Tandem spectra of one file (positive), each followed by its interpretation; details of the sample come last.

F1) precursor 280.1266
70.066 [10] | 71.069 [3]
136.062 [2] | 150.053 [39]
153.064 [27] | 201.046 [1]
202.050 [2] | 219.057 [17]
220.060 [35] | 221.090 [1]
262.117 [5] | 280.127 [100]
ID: Likely formula C11H19N3O4 ([M+Na]+, ion C11H19N3NaO4+). Likely class: Carboxylic acids and derivatives. Another ion of the same compound would help confirm this. Confidence 0.78. It comes off at 207 s.
Peak assignments: 70.066 C4H8N+; 150.053 C6H9NNaO2+ (C5H10N2O2 lost); 153.064 C5H10N2NaO2+ (C6H9NO2 lost); 262.117 C11H17N3NaO3+ (H2O lost); 280.127 precursor

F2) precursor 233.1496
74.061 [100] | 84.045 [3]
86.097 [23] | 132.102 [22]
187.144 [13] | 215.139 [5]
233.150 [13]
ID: Likely formula C10H20N2O4 ([M+H]+, ion C10H21N2O4+). Likely class: Carboxylic acids and derivatives. Confidence 0.99. It comes off at 204 s.
Peak assignments: 74.061 C3H8NO+ (C7H13NO3 lost); 86.097 C5H12N+ (C5H9NO4 lost); 132.102 C6H14NO2+ (C4H7NO2 lost); 187.144 C9H19N2O2+ (CH2O2 lost); 215.139 C10H19N2O3+ (H2O lost); 233.150 precursor
Possible structures for C10H20N2O4 [M+H]+ (probability): Threonylleucine, CC(C)CC(NC(=O)C(N)C(C)O)C(=O)O (30%); Thr-Ile, CCC(C)C(NC(=O)C(N)C(C)O)C(=O)O (10%); something else (60%)

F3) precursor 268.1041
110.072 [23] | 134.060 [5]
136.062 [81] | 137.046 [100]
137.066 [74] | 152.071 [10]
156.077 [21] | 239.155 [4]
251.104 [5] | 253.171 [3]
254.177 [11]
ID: Likely formula C10H13N5O4 ([M+H]+, ion C10H14N5O4+). Confidence 0.83. It comes off at 207 s.
Peak assignments: 110.072 C5H8N3+ (C5H6N2O4 lost); 134.060 C8H8NO+ (C2H6N4O3 lost); 136.062 C5H6N5+ (C5H8O4 lost); 137.046 C5H5N4O+ (C5H9NO3 lost); 152.071 C8H10NO2+ (C2H4N4O2 lost); 156.077 C6H10N3O2+ (C4H4N2O2 lost)

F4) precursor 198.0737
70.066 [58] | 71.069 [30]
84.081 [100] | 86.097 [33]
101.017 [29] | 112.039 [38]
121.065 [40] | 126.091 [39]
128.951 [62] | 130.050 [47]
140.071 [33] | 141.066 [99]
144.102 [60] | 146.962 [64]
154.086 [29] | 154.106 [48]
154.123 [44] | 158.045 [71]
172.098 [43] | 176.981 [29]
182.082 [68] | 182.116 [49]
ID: Best ion formula, uncertain: C7H13NNaO4+. Another ion of the same compound would help confirm this. It comes off at 217 s.

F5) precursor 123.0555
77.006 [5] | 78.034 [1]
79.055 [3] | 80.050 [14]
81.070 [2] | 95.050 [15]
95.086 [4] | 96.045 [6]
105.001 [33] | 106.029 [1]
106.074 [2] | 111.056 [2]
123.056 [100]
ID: Composition C6H7N2O+; not identified further. A better scan would help confirm this. It comes off at 207 s.

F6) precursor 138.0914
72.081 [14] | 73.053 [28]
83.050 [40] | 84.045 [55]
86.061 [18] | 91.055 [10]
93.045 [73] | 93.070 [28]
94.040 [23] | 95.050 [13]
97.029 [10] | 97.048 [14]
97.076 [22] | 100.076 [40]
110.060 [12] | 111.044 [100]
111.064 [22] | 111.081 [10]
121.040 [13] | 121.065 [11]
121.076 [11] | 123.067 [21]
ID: Best ion formula, uncertain: C8H12NO+. Confidence 0.76. It comes off at 211 s.
Peak assignments: 72.081 C4H10N+ (C4H2O lost); 83.050 C5H7O+ (C3H5N lost); 84.045 C4H6NO+ (C4H6 lost); 86.061 C4H8NO+ (C4H4 lost); 91.055 C7H7+ (CH5NO lost); 93.070 C7H9+ (CH3NO lost); 94.040 C6H6O+•; 95.050 C6H7O+ (C2H5N lost); 100.076 C5H10NO+ (C3H2 lost); 110.060 C6H8NO+ (C2H4 lost); 111.081 C7H11O+ (HCN lost); 121.065 C8H9O+ (NH3 lost)

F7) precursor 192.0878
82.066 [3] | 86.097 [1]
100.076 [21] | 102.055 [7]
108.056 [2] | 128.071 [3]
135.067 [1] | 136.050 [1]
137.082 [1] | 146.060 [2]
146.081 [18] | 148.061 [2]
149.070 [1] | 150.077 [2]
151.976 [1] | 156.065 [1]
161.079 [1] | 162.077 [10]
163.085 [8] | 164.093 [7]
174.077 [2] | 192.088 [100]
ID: Likely formula C8H9N5O ([M+H]+, ion C8H10N5O+). It comes off at 209 s.

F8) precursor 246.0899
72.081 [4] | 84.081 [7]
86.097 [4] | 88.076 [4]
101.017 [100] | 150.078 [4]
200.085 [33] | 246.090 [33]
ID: Likely formula C9H15N3O3S ([M+H]+, ion C9H16N3O3S+). Likely class: Carboxylic acids and derivatives. Confidence 0.83. It comes off at 216 s.
Peak assignments: 72.081 C4H10N+ (C5H6N2O3S lost); 84.081 C5H10N+ (C4H6N2O3S lost); 86.097 C5H12N+ (C4H4N2O3S lost); 101.017 C3H5N2S+ (C6H11NO3 lost); 200.085 C8H14N3OS+ (CH2O2 lost); 246.090 precursor
Possible structures for C9H15N3O3S [M+H]+ (probability): CC(C)C(NC(=O)C1CSC(N)=N1)C(=O)O (in silico) (21%); something else (79%)

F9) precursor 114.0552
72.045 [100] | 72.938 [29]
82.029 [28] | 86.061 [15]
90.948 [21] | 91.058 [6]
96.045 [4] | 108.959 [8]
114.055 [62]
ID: Likely formula C5H7NO2 ([M+H]+, ion C5H8NO2+). Confidence 0.86. It comes off at 211 s.
Peak assignments: 72.045 C3H6NO+ (C2H2O lost); 82.029 C4H4NO+ (CH4O lost); 86.061 C4H8NO+ (CO lost); 96.045 C5H6NO+ (H2O lost); 114.055 precursor

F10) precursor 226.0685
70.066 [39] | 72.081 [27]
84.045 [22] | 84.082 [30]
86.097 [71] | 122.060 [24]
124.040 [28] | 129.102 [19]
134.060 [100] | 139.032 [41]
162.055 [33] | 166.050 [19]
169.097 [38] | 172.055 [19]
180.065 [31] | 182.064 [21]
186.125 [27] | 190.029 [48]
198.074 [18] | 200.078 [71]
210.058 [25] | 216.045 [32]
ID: Best ion formula, uncertain: C8H13NNaO5+. Another ion of the same compound would help confirm this. Some main peaks are unassigned, so the spectrum may be mixed. It comes off at 217 s.

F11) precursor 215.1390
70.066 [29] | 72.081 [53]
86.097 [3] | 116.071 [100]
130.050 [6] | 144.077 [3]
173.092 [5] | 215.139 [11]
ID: Likely Valylproline, CC(C)C(N)C(=O)N1CCCC1C(=O)O or a close isomer (C10H18N2O3, [M+H]+). Confidence 0.76. It comes off at 203 s.
Peak assignments: 70.066 C4H8N+ (C6H11NO3 lost); 72.081 C4H10N+ (C6H9NO3 lost); 116.071 C5H10NO2+ (C5H9NO lost); 130.050 C5H8NO3+ (C5H11N lost); 173.092 C7H13N2O3+ (C3H6 lost); 215.139 precursor
Possible structures for C10H18N2O3 [M+H]+ (probability): Valylproline, CC(C)C(N)C(=O)N1CCCC1C(=O)O (76%); something else (24%)

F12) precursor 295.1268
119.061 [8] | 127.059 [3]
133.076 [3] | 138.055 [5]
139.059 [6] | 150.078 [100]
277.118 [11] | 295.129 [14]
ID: Mass differences fit H2O to 277.118. Low-mass fragments fit 150.078 C6H8N5+, 119.061 C7H7N2+. It comes off at 216 s.

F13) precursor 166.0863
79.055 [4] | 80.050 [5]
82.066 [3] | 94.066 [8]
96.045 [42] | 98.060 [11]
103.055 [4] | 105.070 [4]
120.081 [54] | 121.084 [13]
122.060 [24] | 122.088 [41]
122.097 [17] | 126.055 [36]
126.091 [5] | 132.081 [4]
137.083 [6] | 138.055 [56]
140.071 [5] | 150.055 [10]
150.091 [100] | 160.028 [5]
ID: Composition C9H12NO2+; not identified further. Confidence 1.00. It comes off at 216 s.
Peak assignments: 80.050 C5H6N+ (C4H6O2 lost); 94.066 C6H8N+ (C3H4O2 lost); 96.045 C5H6NO+ (C4H6O lost); 98.060 C5H8NO+ (C4H4O lost); 105.070 C8H9+ (CH3NO2 lost); 120.081 C8H10N+ (CH2O2 lost); 122.060 C7H8NO+ (C2H4O lost); 122.097 C8H12N+ (CO2 lost); 126.055 C6H8NO2+ (C3H4 lost); 138.055 C7H8NO2+ (C2H4 lost); 140.071 C7H10NO2+ (C2H2 lost); 150.055 C8H8NO2+ (CH4 lost)

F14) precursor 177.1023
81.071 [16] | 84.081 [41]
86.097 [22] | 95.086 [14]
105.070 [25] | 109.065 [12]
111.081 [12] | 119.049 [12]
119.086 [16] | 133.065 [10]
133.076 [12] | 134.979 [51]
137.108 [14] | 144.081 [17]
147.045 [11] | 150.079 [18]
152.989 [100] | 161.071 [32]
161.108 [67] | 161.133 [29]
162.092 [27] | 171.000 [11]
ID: Best ion formula, uncertain: C10H13N2O+. A better scan would help confirm this. It comes off at 205 s.

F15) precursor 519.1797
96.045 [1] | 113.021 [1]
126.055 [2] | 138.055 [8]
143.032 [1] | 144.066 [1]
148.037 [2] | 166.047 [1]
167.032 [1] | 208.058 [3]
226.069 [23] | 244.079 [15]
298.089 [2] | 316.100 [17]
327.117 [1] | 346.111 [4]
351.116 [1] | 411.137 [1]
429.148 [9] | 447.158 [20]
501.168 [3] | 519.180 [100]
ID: [M+Na]+ of C19H32N2O13, probably (NAG)(NAM)-None, CC(=O)NC1C(OC2C(CO)OC(O)C(NC(C)=O)C2OC(C)C(=O)O)OC(CO)C(O)C1O. Confidence 0.75. It comes off at 213 s.
Peak assignments: 96.045 C5H6NO+; 113.021 C3H6NaO3+; 126.055 C6H8NO2+; 138.055 C7H8NO2+; 144.066 C6H10NO3+; 148.037 C6H7NNaO2+; 166.047 C6H9NNaO3+; 208.058 C8H11NNaO4+; 226.069 C8H13NNaO5+; 244.079 C8H15NNaO6+; 316.100 C11H19NNaO8+; 346.111 C12H21NNaO9+ (C7H11NO4 lost); 351.116 C14H20N2NaO7+ (C5H12O6 lost); 429.148 C16H26N2NaO10+ (C3H6O3 lost); 447.158 C16H28N2NaO11+ (C3H4O2 lost); 519.180 precursor
Possible structures for C19H32N2O13 [M+Na]+ (probability): (NAG)(NAM)-None, CC(=O)NC1C(OC2C(CO)OC(O)C(NC(C)=O)C2OC(C)C(=O)O)OC(CO)C(O)C1O (75%); CC(=O)NC(C=O)C(OC(C)C(=O)O)C(OC1OC(CO)C(O)C(O)C1NC(C)=O)C(O)CO (10%); beta-MurNAc-(1->4)-GlcpNAc, CC(=O)NC1C(O)OC(CO)C(OC2OC(CO)C(O)C(OC(C)C(=O)O)C2NC(C)=O)C1O (3%); something else (12%)

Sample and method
Acquired on: Q Exactive
Run type: medium control
Medium: MYM
Extract: methanol
Study: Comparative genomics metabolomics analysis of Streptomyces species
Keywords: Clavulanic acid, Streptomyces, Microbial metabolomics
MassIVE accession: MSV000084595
